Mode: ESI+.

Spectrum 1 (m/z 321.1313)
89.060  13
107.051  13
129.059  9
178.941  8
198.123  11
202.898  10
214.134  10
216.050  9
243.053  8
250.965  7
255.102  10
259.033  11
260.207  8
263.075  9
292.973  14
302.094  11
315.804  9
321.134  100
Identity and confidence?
Tentative composition C15H22NaO6+. Another ion of the same compound would help confirm this. Observed at 257 s.

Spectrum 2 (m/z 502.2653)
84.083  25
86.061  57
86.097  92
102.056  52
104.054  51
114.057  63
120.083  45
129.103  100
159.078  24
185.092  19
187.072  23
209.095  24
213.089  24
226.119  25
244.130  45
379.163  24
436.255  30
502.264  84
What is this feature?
Fragments with one fitting formula: 129.103 C6H13N2O+, 102.056 C4H8NO2+, 86.097 C5H12N+, 86.061 C4H8NO+. Commonly read as 86.097 (leucine or isoleucine immonium), though other structures fit. Observed at 249 s.

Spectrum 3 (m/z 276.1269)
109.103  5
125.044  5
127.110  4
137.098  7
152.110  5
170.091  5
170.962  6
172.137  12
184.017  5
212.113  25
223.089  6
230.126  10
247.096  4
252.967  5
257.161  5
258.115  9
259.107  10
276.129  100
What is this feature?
The ion is C12H22NO4S+. This scan alone may not settle the call. Observed at 238 s.

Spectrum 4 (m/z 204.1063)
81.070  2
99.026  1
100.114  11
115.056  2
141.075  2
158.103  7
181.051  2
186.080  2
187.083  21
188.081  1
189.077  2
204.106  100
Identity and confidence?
Tentative composition C9H18NO2S+. This scan alone may not settle the call. Observed at 242 s.

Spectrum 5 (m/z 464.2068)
86.097  56 = C5H12N+
129.102  35
130.056  24
139.116  32
162.025  25 = C8H6N2S+•
177.030  27 = C8H5N2O3+
179.049  22
231.045  20
291.070  17 = C9H13N3O8+•
299.157  19
308.092  100 = C10H18N3O6S+
391.710  26
392.214  17 = C18H34NO6S+
405.176  18
410.726  16
441.211  16
446.199  17 = C19H32N3O7S+
450.928  16
Annotation?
Tentative composition C19H34N3O8S+. Observed at 244 s.
Chance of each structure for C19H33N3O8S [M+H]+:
  GSHNA, CCCCCC1OC(O)CC1SCC(NC(=O)CCC(N)C(=O)O)C(=O)NCC(=O)O: 0.39
  4-hydroxynonenal glutathione, CCCCCC(O)C(CC=O)SCC(NC(=O)CCC(N)C(=O)O)C(=O)NCC(=O)O: 0.05
  none of these: 0.56

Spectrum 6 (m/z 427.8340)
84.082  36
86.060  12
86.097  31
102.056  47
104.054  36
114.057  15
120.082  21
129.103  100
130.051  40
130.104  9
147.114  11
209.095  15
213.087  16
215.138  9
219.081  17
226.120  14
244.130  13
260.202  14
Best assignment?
Fragments with one fitting formula: 147.114 C6H15N2O2+, 130.051 C5H8NO3+, 120.082 C8H10N+, 102.056 C4H8NO2+, 86.097 C5H12N+, 86.060 C4H8NO+. Commonly read as 120.082 (phenylalanine immonium), 86.097 (leucine or isoleucine immonium), though other structures fit. Observed at 240 s.

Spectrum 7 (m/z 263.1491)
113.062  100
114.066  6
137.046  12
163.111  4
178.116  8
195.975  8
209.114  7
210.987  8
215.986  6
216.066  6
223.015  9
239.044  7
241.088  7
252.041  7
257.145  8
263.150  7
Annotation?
Tentative composition C12H23O6+. Another ion of the same compound would help confirm this. Much of the strong signal is not assigned to this ion. Observed at 260 s.

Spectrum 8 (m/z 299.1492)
85.031  13
99.046  17
104.043  14
111.042  9
129.056  31 = C6H9O3+
135.081  100 = C9H11O+
139.128  10
150.041  10
165.076  47 = C6H13O5+
191.026  14
197.058  13
216.113  13
239.118  10
245.073  10
250.035  12
255.113  26
257.246  18
265.246  11
Annotation?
Tentative composition C15H23O6+. Observed at 257 s.
Chance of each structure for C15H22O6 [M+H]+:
  2-[2-(4-methoxyphenyl)ethoxy]-6-methyloxane-3,4,5-triol, COc1ccc(CCOC2OC(C)C(O)C(O)C2O)cc1: 0.07
  Cc1ccc(C2OC(CO)C(O)C(C(O)CO)O2)cc1C: 0.04
  none of these: 0.89

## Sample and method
Organism or sample type: Mus musculus
MS platform: Bruker impact HD (Q-TOF)
Preparation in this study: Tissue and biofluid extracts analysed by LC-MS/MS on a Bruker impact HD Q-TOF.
This injection: material: colon; treatment: poly(I:C) (maternal immune stimulation); time: embryonic day 17.5
Dataset: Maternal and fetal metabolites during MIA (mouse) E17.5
Tags: Microbiome, pregnancy, fetomaternal
MassIVE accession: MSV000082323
